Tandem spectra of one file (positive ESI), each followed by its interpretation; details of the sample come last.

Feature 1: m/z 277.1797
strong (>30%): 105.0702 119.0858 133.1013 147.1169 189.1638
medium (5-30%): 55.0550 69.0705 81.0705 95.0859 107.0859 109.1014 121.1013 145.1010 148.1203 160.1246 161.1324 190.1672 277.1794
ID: By mass alone: 119.0858 C9H11+, 107.0859 C8H11+, 105.0702 C8H9+, 95.0859 C7H11+, 81.0705 C6H9+. Observed at 7.3 min.

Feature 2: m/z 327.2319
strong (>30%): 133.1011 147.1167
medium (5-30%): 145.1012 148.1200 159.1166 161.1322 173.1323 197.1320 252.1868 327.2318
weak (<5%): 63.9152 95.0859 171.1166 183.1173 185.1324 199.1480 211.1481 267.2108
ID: Unknown. Observed at 9.1 min.

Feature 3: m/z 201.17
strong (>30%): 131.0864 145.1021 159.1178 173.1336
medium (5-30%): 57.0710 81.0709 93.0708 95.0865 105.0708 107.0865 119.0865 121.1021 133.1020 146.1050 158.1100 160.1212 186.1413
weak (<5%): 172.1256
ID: Not annotated. Observed at 7.6 min.

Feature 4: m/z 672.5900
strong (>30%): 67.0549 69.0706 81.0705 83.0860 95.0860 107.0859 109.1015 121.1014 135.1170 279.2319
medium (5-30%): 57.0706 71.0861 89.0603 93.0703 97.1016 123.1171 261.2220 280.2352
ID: By mass alone: 109.1015 C8H13+, 95.0860 C7H11+, 83.0860 C6H11+, 81.0705 C6H9+, 67.0549 C5H7+. Observed at 8.6 min.

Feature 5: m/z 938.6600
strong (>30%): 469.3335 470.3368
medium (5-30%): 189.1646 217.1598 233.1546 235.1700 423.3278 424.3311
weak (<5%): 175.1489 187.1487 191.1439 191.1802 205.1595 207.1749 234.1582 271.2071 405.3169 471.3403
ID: The ion is C60H89O8+. The selected precursor is its M+1 isotope peak. Observed at 6.1 min.

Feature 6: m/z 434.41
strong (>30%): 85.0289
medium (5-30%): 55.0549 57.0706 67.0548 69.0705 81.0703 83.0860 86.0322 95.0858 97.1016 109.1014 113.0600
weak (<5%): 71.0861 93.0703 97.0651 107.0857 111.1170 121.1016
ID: Ion formula probably C29H53O2+. The selected precursor is its M+1 isotope peak. Observed at 10.2 min.

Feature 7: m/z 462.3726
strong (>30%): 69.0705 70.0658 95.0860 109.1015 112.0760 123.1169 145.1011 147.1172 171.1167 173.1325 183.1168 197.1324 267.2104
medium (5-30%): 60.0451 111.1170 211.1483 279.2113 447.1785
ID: By mass alone: 171.1167 C13H15+, 112.0760 C6H10NO+, 109.1015 C8H13+, 70.0658 C4H8N+, 69.0705 C5H9+. Possible markers: 70.0658 (proline immonium). Observed at 9.3 min.

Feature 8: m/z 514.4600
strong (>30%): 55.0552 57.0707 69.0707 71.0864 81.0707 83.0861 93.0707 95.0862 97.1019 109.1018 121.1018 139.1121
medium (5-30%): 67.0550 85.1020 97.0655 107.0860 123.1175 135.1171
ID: By mass alone: 139.1121 C9H15O+, 95.0862 C7H11+, 93.0707 C7H9+, 81.0707 C6H9+, 69.0707 C5H9+. Observed at 8.6 min.

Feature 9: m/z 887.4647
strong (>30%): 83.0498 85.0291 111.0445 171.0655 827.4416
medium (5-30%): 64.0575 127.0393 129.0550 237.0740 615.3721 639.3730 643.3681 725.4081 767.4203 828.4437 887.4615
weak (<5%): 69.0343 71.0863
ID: By mass alone: 129.0550 C6H9O3+, 127.0393 C6H7O3+, 111.0445 C6H7O2+, 85.0291 C4H5O2+, 83.0498 C5H7O+. Observed at 7.7 min.

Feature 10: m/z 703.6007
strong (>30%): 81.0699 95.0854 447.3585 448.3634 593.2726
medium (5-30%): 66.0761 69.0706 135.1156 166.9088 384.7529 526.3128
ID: By mass alone: 95.0854 C7H11+, 81.0699 C6H9+, 69.0706 C5H9+. Observed at 10.6 min.

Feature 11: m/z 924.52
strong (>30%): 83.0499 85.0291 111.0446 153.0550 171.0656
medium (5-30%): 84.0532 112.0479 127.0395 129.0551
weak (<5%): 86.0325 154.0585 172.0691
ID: By mass alone: 153.0550 C8H9O3+, 129.0551 C6H9O3+, 111.0446 C6H7O2+, 85.0291 C4H5O2+, 83.0499 C5H7O+. Observed at 8.0 min.

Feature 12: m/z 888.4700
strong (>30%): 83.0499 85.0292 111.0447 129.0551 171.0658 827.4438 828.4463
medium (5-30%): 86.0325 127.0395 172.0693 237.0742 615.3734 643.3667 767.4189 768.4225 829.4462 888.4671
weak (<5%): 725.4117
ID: By mass alone: 129.0551 C6H9O3+, 127.0395 C6H7O3+, 111.0447 C6H7O2+, 85.0292 C4H5O2+, 83.0499 C5H7O+. Observed at 7.7 min.

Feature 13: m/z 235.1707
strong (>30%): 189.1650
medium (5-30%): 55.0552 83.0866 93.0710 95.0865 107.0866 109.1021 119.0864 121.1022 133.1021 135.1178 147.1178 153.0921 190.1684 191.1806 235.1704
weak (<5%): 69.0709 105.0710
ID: By mass alone: 119.0864 C9H11+, 109.1021 C8H13+, 107.0866 C8H11+, 95.0865 C7H11+. Observed at 7.6 min.

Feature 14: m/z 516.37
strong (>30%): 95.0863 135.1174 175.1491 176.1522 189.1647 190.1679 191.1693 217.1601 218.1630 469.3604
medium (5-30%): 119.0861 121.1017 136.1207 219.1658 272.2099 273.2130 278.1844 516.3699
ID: By mass alone: 119.0861 C9H11+, 95.0863 C7H11+. Observed at 6.6 min.

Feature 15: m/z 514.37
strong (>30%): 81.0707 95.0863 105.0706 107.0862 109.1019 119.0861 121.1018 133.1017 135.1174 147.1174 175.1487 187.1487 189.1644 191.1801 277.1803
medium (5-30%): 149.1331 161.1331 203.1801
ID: By mass alone: 119.0861 C9H11+, 109.1019 C8H13+, 107.0862 C8H11+, 105.0706 C8H9+, 95.0863 C7H11+. Observed at 7.4 min.

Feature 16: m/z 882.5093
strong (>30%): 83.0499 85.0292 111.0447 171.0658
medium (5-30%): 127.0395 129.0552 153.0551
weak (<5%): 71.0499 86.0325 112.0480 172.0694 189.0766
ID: By mass alone: 153.0551 C8H9O3+, 129.0552 C6H9O3+, 111.0447 C6H7O2+, 85.0292 C4H5O2+, 83.0499 C5H7O+. Observed at 7.7 min.

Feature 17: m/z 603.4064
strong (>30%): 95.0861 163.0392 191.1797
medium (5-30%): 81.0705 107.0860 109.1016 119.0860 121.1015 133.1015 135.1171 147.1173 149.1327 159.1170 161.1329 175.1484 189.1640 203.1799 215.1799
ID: By mass alone: 119.0860 C9H11+, 109.1016 C8H13+, 107.0860 C8H11+, 95.0861 C7H11+, 81.0705 C6H9+. Observed at 6.9 min.

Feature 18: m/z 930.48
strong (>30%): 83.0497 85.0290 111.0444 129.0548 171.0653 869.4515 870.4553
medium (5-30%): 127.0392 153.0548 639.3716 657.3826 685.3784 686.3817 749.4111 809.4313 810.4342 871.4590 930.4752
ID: By mass alone: 153.0548 C8H9O3+, 129.0548 C6H9O3+, 111.0444 C6H7O2+, 85.0290 C4H5O2+, 83.0497 C5H7O+. Observed at 8.0 min.

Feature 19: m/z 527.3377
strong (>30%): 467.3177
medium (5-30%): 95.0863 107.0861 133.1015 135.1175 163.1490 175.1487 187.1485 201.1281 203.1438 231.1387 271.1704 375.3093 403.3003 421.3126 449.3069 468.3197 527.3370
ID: By mass alone: 107.0861 C8H11+, 95.0863 C7H11+. Observed at 6.1 min.

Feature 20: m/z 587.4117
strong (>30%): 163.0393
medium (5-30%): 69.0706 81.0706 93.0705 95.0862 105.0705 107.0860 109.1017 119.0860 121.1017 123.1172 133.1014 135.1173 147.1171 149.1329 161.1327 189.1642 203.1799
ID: By mass alone: 119.0860 C9H11+, 109.1017 C8H13+, 107.0860 C8H11+, 95.0862 C7H11+, 81.0706 C6H9+. Observed at 7.9 min.

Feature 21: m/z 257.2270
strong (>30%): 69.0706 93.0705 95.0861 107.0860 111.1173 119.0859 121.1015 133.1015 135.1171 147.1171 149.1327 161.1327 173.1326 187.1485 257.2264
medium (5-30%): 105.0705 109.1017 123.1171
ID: By mass alone: 111.1173 C8H15+, 107.0860 C8H11+, 95.0861 C7H11+, 93.0705 C7H9+, 69.0706 C5H9+. Observed at 8.0 min.

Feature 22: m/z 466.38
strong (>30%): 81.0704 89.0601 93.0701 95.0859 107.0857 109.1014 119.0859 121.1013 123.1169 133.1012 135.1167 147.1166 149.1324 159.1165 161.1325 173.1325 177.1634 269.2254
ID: By mass alone: 119.0859 C9H11+, 109.1014 C8H13+, 107.0857 C8H11+, 95.0859 C7H11+, 81.0704 C6H9+. Observed at 9.1 min.

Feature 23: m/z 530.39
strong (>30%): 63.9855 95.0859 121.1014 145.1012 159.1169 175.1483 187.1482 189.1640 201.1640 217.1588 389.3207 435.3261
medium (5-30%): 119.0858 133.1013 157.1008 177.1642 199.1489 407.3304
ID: By mass alone: 157.1008 C12H13+, 119.0858 C9H11+, 95.0859 C7H11+. Observed at 6.5 min.

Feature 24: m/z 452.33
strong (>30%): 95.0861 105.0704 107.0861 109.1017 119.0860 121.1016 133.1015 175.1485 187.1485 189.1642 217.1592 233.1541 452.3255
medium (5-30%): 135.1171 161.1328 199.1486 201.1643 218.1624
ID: By mass alone: 119.0860 C9H11+, 109.1017 C8H13+, 107.0861 C8H11+, 105.0704 C8H9+, 95.0861 C7H11+. Observed at 6.7 min.

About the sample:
Organism or sample type: Euphorbiaceae
Instrument: Q-Exactive Plus
Preparation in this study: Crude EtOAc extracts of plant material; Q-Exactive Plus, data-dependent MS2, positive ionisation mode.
Material: plant crude extract
Setting: New Caledonia
Extract: ethyl acetate
Method: Q-Exactive Plus, ddMS2, positive mode
Study: New Caledonian Euphorbiaceae part1
Tags: euphorbiaceae, new-caledonia
